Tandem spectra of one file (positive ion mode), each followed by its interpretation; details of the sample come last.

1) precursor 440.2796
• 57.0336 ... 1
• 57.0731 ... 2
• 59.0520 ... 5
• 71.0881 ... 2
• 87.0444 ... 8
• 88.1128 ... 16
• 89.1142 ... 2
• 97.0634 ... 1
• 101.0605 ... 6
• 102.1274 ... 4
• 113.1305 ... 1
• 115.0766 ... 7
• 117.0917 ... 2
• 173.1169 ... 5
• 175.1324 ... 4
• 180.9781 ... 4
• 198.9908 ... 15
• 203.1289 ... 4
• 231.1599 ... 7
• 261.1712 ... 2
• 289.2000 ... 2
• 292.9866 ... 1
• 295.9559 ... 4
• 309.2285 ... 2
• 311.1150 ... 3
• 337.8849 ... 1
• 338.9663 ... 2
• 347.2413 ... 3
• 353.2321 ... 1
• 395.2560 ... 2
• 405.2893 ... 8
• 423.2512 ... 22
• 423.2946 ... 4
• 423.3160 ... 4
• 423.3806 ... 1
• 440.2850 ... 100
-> Fragments with one fitting formula: 117.0917 C6H13O2+, 102.1274 C6H16N+, 101.0605 C5H9O2+, 88.1128 C5H14N+, 87.0444 C4H7O2+. No formula scored well. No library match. Elutes at 13.5 min.

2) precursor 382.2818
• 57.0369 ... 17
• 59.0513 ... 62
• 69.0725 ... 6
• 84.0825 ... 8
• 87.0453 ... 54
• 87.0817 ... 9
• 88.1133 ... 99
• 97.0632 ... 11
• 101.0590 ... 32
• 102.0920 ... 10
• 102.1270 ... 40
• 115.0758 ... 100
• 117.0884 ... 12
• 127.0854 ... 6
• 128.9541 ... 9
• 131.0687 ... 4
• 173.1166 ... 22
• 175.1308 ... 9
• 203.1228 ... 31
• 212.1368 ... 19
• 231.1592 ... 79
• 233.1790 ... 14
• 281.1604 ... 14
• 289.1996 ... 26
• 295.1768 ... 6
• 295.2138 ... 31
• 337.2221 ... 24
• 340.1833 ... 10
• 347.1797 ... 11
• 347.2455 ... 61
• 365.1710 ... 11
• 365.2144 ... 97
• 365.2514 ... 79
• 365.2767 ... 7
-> Precursor loses H2O + NH3 to 347.2455. Fragments with one fitting formula: 115.0758 C6H11O2+, 102.1270 C6H16N+, 102.0920 C5H12NO+. No formula scored well. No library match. Elutes at 14.4 min.

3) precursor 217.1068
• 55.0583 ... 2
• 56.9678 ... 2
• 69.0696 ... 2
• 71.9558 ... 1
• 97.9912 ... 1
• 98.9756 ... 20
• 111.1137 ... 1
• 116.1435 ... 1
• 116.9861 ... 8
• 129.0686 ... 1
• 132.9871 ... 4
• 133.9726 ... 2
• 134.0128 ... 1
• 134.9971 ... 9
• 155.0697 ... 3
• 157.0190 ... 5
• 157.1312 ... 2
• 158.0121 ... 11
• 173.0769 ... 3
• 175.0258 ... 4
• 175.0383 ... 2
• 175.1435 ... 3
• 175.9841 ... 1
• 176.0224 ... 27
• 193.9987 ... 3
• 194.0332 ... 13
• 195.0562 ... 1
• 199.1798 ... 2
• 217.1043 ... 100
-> Fragments with one fitting formula: 69.0696 C5H9+. No formula scored well. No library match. Elutes at 15.8 min.

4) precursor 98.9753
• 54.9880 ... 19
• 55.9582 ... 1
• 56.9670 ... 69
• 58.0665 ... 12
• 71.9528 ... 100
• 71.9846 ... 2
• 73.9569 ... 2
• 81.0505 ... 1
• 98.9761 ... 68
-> Likely inorganic or metal-containing ion. Elutes at 18.0 min.

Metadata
Study design: Mouse dams were fed control, Mediterranean or Western high-fat diets, with or without bisphenol A, before and during pregnancy and lactation. Offspring were weaned onto control diet and their plasma was profiled by untargeted LC-MS at 10 months. The study asks whether prenatal diet affects metabolic programming.
Run type: standard
Material: lipid standards
Data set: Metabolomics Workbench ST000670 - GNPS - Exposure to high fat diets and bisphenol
